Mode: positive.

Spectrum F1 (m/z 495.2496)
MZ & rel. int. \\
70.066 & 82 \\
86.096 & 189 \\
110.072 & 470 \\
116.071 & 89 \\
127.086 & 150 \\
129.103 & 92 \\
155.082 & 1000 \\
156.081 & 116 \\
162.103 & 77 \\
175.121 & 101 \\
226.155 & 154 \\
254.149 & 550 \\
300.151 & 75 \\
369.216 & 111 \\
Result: Small ions: 162.103 C9H12N3+, 156.081 C11H10N+, 129.103 C6H13N2O+, 116.071 C5H10NO2+, 86.096 C5H12N+, 70.066 C4H8N+. Possible markers: 86.096 (leucine or isoleucine immonium). Retention 147 s.

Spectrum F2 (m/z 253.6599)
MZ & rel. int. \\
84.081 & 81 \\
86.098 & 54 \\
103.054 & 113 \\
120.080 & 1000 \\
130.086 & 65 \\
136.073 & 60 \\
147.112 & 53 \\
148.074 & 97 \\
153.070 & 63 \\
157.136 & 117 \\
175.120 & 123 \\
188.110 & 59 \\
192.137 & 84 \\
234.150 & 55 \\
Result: Unknown. Retention 169 s.

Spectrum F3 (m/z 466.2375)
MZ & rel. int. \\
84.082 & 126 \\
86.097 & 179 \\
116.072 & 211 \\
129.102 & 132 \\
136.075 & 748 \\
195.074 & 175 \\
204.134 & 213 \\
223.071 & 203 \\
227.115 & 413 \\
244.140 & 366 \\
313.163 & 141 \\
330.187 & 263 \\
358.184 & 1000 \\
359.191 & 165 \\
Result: Small ions: 129.102 C6H13N2O+, 86.097 C5H12N+. Retention 176 s.

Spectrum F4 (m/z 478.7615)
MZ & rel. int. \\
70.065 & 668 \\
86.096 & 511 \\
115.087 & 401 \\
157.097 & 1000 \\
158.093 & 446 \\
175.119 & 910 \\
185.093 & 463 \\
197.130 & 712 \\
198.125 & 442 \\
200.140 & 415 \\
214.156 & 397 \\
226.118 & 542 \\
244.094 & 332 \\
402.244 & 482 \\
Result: Small ions: 115.087 C5H11N2O+, 86.096 C5H12N+, 70.065 C4H8N+. Possible markers: 86.096 (leucine or isoleucine immonium), 70.065 (proline immonium). Retention 178 s.

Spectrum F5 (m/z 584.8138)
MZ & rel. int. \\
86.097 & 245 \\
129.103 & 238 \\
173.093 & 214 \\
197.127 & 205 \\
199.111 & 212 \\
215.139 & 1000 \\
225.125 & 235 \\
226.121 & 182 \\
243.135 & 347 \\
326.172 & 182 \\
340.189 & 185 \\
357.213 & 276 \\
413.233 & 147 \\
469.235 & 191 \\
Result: Small ions: 86.097 C5H12N+. Possible markers: 86.097 (leucine or isoleucine immonium). Retention 183 s.

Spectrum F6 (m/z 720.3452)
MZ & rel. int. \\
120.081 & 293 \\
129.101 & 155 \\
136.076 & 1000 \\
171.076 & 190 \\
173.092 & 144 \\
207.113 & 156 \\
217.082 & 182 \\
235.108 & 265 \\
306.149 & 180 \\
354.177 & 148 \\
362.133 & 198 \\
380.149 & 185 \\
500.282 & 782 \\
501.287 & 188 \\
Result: Small ions: 173.092 C7H13N2O3+, 171.076 C7H11N2O3+, 120.081 C8H10N+. Possible markers: 120.081 (phenylalanine immonium). Ranked ion formulas (unconfirmed): C37H51N3NaO10+ (score 0.14, explains 96%). Retention 186 s.

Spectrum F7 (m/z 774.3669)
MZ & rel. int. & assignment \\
129.099 & 77 &  \\
136.073 & 112 &  \\
155.083 & 74 &  \\
164.057 & 1000 & C6H6N5O+ \\
173.094 & 244 &  \\
207.113 & 90 & C11H15N2O2+ \\
230.114 & 70 & C9H16N3O4+ \\
235.107 & 129 & C12H15N2O3+ \\
306.145 & 79 & C15H20N3O4+ \\
329.178 & 73 & C9H25N6O7+ \\
456.728 & 114 &  \\
457.236 & 96 &  \\
486.241 & 359 &  \\
486.740 & 139 &  \\
Result: Likely formula C36H51N7O12 ([M+H]+, ion C36H52N7O12+). This scan alone may not settle the call. Retention 201 s.

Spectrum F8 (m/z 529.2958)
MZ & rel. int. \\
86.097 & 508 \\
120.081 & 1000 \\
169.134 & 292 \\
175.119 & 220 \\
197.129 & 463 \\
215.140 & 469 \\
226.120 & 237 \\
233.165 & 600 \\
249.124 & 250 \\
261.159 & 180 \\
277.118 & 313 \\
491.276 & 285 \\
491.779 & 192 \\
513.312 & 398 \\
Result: Small ions: 169.134 C9H17N2O+, 120.081 C8H10N+, 86.097 C5H12N+. Possible markers: 120.081 (phenylalanine immonium), 86.097 (leucine or isoleucine immonium). Retention 202 s.

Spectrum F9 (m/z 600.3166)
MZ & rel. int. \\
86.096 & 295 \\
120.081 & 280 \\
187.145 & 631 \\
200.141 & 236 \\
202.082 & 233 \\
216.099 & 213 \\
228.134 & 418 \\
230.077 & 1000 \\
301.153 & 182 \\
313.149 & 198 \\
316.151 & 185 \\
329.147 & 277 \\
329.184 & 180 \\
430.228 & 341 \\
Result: Small ions: 120.081 C8H10N+, 86.096 C5H12N+. Possible markers: 120.081 (phenylalanine immonium), 86.096 (leucine or isoleucine immonium). Retention 214 s.

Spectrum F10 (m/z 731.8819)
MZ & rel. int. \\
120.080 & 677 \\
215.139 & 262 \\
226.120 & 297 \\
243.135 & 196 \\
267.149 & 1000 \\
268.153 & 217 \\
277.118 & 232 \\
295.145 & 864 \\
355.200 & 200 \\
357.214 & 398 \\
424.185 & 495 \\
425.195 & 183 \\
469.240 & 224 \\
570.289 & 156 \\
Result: Small ions: 120.080 C8H10N+. Possible markers: 120.080 (phenylalanine immonium). Retention 223 s.

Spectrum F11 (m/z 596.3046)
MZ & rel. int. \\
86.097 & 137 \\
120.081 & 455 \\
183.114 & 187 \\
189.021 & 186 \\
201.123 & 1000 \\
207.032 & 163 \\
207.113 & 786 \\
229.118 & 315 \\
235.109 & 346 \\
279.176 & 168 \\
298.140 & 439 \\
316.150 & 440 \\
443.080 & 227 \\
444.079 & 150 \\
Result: Small ions: 120.081 C8H10N+. Possible markers: 120.081 (phenylalanine immonium). Retention 242 s.

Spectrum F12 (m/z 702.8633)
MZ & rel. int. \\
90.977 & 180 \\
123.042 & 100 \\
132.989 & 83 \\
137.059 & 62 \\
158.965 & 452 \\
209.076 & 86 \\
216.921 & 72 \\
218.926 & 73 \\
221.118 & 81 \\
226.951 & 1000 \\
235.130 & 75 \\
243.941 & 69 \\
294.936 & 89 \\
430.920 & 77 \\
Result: Reads as salt cluster ion (C10O10F15Na6+). Retention 717 s.

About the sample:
Species: Acinonyx jubatus
MS platform: maXis
Sample metadata: time: Day 8; health: unhealthy; method: C18 positive ESI maXis; material: feces
Title: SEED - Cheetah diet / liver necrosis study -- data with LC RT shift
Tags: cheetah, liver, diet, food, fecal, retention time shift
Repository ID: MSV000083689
